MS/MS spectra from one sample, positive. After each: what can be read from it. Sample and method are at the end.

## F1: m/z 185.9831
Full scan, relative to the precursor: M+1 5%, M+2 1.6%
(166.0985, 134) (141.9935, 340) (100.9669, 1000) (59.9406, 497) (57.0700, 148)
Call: Likely inorganic or metal-containing ion. Estimated probability 0.80. tR 271 s. Energy setting: 50.

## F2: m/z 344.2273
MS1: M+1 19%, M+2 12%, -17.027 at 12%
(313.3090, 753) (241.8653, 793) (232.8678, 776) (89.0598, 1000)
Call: Tentatively heptaethylene glycol, OCCOCCOCCOCCOCCOCCOCCO or a related isomer (C14H30O8, [M+NH4]+). Some main peaks are unassigned, so the spectrum may be mixed. tR 271 s. Energy setting: 50.

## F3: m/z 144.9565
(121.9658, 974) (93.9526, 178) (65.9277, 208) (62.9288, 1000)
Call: Likely inorganic or metal-containing ion. Estimated probability 0.80. The spectrum may be mixed. tR 271 s. Energy setting: 50.

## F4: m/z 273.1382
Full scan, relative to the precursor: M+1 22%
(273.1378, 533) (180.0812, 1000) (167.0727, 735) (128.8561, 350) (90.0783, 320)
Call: Composition C19H17N2+; not identified further. A better scan would help confirm this. Estimated probability 0.97. tR 271 s. Energy setting: 50.
Candidates for C19H16N2 [M+H]+, with the chance of each: 9-(2-pyridin-2-ylethyl)carbazole, c1ccc(CCn2c3ccccc3c3ccccc32)nc1 (7%); 9-(2-pyridin-4-ylethyl)carbazole, c1ccc2c(c1)c1ccccc1n2CCc1ccncc1 (5%); other (88%)

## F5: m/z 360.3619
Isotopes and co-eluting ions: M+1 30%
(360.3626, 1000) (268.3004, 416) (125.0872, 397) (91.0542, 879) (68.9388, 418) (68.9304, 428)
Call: Tentatively Cetalkonium, CCCCCCCCCCCCCCCC[N+](C)(C)Cc1ccccc1 or a related isomer (C25H46N, [M]+). Estimated probability 0.64. tR 271 s. Energy setting: 50.
Candidates for C25H46N [M]+, with the chance of each: Cetalkonium, CCCCCCCCCCCCCCCC[N+](C)(C)Cc1ccccc1 (32%); benzyl-ethyl-methyl-pentadecylazanium, CCCCCCCCCCCCCCC[N+](C)(CC)Cc1ccccc1 (3%); other (65%)

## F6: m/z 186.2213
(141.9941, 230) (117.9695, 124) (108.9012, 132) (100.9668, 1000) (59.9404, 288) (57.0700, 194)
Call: Best ion formula, uncertain: C12H28N+. Some main peaks are unassigned, so the spectrum may be mixed. The spectrum may be mixed. tR 271 s. Energy setting: 50.

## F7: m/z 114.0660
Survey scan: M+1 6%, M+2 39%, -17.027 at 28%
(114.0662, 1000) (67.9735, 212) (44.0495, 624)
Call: C4H8N3O+; most likely C4H7N3O as [M+H]+. No structure assigned. A better scan would help confirm this. Estimated probability 0.78. tR 271 s. Energy setting: 50.
Candidates for C4H7N3O [M+H]+, with the chance of each: Creatinine, CN1CC(=O)NC1=N (33%); other (67%)

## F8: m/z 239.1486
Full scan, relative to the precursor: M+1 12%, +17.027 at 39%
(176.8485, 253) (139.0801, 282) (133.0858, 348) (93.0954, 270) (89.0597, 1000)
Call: C10H23O6+; most likely C10H22O6 as [M+H]+. No structure assigned. Estimated probability 0.90. tR 271 s. Energy setting: 50.
Candidates for C10H22O6 [M+H]+, with the chance of each: pentaethylene glycol, OCCOCCOCCOCCOCCO (37%); other (63%)

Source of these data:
Mass spectrometer: Thermo Orbitrap Exploris 240
Sample metadata: run type: blank
Data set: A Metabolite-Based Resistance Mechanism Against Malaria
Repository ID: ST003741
